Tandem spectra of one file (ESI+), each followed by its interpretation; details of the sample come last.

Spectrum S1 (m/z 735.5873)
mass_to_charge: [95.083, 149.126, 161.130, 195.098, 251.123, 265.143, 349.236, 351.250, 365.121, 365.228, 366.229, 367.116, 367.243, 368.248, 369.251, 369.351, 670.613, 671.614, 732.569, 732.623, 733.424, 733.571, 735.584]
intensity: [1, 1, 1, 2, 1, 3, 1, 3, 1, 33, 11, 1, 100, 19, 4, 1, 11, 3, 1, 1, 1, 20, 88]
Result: Ion C46H80NaO5+, likely [M+Na]+ of C46H80O5; structure open. Estimated probability 0.70. It comes off at 11.3 min.
Ranked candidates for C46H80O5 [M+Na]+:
- CC(C)CCCC(C)C1CCC2C3CC=C4CC(OC(=O)CCCCCCCC(=O)OCCCCCCCCCCO)CCC4(C)C3CCC12C (in silico), p=0.06
- CC(C)CCCC(C)C1CCC2C3CC=C4CC(OC(=O)CCCCCCCCC(=O)OCCCCCCCCCO)CCC4(C)C3CCC12C (in silico), p=0.04
- COC(=O)CCCCCCCC(O)CCCCCCCCC(=O)OC1CCC2(C)C(=CCC3C2CCC2(C)C(C(C)CCCC(C)C)CCC32)C1 (in silico), p=0.03
- other, p=0.87

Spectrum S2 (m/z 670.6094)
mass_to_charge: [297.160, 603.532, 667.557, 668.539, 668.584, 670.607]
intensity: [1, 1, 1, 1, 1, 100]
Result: Tentative composition C44H80NO3+. A better scan would help confirm this. It comes off at 11.4 min.

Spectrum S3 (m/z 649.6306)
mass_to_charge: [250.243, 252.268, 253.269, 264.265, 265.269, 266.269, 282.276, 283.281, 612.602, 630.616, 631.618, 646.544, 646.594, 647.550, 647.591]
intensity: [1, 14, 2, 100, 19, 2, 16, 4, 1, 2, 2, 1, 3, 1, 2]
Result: A weak lead: Cer 42:2;O2, C42H81NO3, [M+H]+. What was isolated is the M+1 isotope of that ion. Estimated probability 0.55. It comes off at 11.5 min.

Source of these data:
Source given for the study: animalia
Mass spectrometer: maXis
Preparation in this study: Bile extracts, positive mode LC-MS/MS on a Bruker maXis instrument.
Material: bile
Method: positive mode LC-MS/MS, maXis
Title: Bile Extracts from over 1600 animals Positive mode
